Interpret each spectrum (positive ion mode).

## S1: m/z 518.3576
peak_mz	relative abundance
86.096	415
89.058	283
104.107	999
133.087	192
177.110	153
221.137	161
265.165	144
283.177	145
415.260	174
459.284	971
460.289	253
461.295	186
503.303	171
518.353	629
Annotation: Precursor loses C3H9N to 459.284. Low-mass fragments fit 104.107 C5H14NO+, 86.096 C5H12N+. Commonly read as 104.107 (choline), 86.096 (leucine or isoleucine immonium), though other structures fit. No formula scored well. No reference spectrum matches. Observed at 3.8 min.

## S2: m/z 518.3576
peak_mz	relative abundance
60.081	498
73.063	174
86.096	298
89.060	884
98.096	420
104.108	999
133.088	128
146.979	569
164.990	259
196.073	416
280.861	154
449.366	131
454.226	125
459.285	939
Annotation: Precursor loses C3H9N to 459.285. The ion is C25H54NNaO6P+. Estimated probability 0.95. Observed at 3.8 min.

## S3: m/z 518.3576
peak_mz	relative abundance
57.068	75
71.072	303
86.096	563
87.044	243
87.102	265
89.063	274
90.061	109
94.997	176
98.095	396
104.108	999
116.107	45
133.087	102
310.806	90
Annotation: Tentative composition C25H54NNaO6P+. Estimated probability 0.53. Observed at 3.8 min.
Ranked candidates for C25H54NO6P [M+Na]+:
1-O-Hexadecyl-2-O-methyl-rac-glycero-3-phosphocholine, CCCCCCCCCCCCCCCCOCC(COP(=O)([O-])OCC[N+](C)(C)C)OC: 0.26
none of these: 0.74

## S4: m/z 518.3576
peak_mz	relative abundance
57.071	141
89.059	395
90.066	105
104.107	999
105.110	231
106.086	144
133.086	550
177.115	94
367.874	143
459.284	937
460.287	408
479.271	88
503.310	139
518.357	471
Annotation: Precursor loses C3H9N to 459.284. Likely the lipid LPC O-17:0 (C25H54NO6P, [M+Na]+). Estimated probability 0.72. Observed at 3.8 min.

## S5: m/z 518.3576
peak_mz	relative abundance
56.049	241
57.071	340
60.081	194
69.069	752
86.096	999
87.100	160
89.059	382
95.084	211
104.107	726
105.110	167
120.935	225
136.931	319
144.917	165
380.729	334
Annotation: A weak lead: LPC O-17:0, C25H54NO6P, [M+Na]+. Estimated probability 0.54. Observed at 3.8 min.

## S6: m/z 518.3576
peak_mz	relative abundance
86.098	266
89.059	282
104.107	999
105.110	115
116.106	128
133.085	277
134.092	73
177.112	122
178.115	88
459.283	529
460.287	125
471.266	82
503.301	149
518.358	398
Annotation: Precursor loses C3H9N to 459.283. Likely the lipid LPC O-17:0 (C25H54NO6P, [M+Na]+). Estimated probability 0.71. Observed at 3.8 min.

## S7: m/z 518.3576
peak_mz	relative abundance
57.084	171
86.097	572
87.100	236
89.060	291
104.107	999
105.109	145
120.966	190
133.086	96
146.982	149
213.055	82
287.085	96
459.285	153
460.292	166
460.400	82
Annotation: A weak lead: LPC O-17:0, C25H54NO6P, [M+Na]+. Estimated probability 0.53. Observed at 3.8 min.

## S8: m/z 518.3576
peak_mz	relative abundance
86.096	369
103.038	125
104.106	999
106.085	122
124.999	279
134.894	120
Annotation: A weak lead: LPC O-17:0, C25H54NO6P, [M+Na]+. A better scan would help confirm this. Estimated probability 0.69. Observed at 3.8 min.

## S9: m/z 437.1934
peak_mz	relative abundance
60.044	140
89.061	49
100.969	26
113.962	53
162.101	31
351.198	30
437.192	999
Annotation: Tentative composition C24H30NaO6+. A better scan would help confirm this. Observed at 3.9 min.

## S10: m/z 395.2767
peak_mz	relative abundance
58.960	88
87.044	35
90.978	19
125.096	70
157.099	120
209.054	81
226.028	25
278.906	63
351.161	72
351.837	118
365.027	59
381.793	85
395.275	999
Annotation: Low-mass fragments fit 125.096 C8H13O+, 87.044 C4H7O2+. No formula scored well. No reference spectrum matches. Observed at 3.9 min.

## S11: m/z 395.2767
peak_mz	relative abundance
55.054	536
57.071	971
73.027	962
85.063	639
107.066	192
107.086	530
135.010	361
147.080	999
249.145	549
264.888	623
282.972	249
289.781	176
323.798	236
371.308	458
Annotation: Low-mass fragments fit 147.080 C10H11O+, 55.054 C4H7+. No formula scored well. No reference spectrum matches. Observed at 3.9 min.

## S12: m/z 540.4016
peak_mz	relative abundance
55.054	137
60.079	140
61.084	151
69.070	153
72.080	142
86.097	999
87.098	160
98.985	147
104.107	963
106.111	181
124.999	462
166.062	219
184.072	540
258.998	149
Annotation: Ion C27H59NO7P+, likely [M+H]+ of C27H58NO7P; structure open. Likely class: Glycerophospholipids. Estimated probability 0.81. Observed at 4.0 min.

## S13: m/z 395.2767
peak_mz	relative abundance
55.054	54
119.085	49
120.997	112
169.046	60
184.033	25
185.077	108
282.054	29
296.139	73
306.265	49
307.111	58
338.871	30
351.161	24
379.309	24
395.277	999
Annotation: Low-mass fragments fit 55.054 C4H7+. No formula scored well. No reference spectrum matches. Observed at 4.0 min.

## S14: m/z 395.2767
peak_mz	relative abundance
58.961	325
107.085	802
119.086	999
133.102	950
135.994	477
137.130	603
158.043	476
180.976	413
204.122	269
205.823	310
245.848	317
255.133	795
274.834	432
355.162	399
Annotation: Low-mass fragments fit 107.085 C8H11+. No formula scored well. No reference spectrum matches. Observed at 4.0 min.

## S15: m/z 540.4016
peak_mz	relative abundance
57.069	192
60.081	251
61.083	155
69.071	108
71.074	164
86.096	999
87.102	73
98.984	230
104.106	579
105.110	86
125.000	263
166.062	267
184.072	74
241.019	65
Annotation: Ion C27H59NO7P+, likely [M+H]+ of C27H58NO7P; structure open. Likely class: Glycerophospholipids. Estimated probability 0.83. Observed at 4.0 min.

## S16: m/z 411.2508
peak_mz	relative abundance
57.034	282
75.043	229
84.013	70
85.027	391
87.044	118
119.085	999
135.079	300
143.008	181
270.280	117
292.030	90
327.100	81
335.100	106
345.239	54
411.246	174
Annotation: Tentative composition C24H36NaO4+. A better scan would help confirm this. Estimated probability 0.79. Observed at 4.1 min.

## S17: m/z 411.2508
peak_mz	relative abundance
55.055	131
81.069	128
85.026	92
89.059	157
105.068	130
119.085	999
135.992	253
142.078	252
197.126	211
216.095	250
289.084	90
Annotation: Tentative composition C24H36NaO4+. A better scan would help confirm this. Estimated probability 0.89. Observed at 4.1 min.

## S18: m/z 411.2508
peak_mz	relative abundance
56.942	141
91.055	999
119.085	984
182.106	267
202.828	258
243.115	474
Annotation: Tentative composition C24H36NaO4+. A better scan would help confirm this. Estimated probability 0.89. Observed at 4.1 min.

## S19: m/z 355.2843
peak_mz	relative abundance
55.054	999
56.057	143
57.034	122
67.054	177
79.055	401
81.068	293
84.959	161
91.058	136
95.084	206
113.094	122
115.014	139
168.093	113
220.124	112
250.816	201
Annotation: Ion C21H39O4+, likely [M+H]+ of C21H38O4; structure open. Estimated probability 0.87. Observed at 4.1 min.

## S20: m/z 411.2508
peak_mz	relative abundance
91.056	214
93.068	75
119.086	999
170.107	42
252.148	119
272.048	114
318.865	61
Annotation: Tentative composition C24H36NaO4+. Estimated probability 0.57. Observed at 4.1 min.

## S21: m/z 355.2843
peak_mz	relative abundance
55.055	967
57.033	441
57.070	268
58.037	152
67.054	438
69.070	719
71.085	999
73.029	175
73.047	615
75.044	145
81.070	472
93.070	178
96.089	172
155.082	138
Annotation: Likely the lipid MG 18:2 (C21H38O4, [M+H]+). Estimated probability 0.80. Observed at 4.1 min.

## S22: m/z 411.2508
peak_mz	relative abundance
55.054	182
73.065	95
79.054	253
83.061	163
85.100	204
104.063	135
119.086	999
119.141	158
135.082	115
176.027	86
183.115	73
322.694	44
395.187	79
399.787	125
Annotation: Tentative composition C24H36NaO4+. A better scan would help confirm this. Estimated probability 0.89. Observed at 4.1 min.

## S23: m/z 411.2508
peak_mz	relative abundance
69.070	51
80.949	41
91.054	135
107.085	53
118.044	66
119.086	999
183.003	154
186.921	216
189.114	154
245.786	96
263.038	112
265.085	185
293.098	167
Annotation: Tentative composition C24H36NaO4+. A better scan would help confirm this. Estimated probability 0.89. Observed at 4.1 min.

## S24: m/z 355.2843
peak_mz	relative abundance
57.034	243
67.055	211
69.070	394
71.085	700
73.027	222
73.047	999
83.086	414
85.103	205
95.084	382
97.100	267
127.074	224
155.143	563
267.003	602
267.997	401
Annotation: The ion is C21H39O4+. Observed at 4.2 min.

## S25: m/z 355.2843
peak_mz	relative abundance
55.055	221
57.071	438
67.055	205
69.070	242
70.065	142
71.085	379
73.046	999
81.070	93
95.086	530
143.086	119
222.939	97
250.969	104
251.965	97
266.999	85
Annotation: Low-mass fragments fit 95.086 C7H11+, 81.070 C6H9+, 71.085 C5H11+, 70.065 C4H8N+. No formula scored well. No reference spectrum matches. Observed at 4.2 min.

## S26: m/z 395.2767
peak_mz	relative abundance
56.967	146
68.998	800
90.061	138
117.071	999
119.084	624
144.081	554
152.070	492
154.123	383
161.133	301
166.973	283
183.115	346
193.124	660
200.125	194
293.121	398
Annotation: Low-mass fragments fit 152.070 C8H10NO2+, 144.081 C10H10N+. No formula scored well. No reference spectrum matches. Observed at 4.2 min.

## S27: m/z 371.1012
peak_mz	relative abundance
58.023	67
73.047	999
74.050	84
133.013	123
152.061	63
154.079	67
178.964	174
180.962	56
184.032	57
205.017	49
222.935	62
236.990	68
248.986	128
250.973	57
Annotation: Reads as siloxane background ion. Estimated probability 0.95. Observed at 4.2 min.

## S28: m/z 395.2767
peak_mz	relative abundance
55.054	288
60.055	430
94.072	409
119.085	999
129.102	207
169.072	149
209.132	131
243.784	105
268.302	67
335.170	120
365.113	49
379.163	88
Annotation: Low-mass fragments fit 169.072 C6H9N4O2+, 129.102 C6H13N2O+, 119.085 C9H11+, 55.054 C4H7+. No formula scored well. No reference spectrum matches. Observed at 4.2 min.

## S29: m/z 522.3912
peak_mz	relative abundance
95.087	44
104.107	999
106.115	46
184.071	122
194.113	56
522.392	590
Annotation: Likely the lipid LPC O-19:1 (C27H56NO6P, [M+H]+). A better scan would help confirm this. Estimated probability 0.83. Observed at 4.2 min.

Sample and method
Organism or sample type: Tunicata
Mass spectrometer: 6545 Q-TOF LC/MS
Preparation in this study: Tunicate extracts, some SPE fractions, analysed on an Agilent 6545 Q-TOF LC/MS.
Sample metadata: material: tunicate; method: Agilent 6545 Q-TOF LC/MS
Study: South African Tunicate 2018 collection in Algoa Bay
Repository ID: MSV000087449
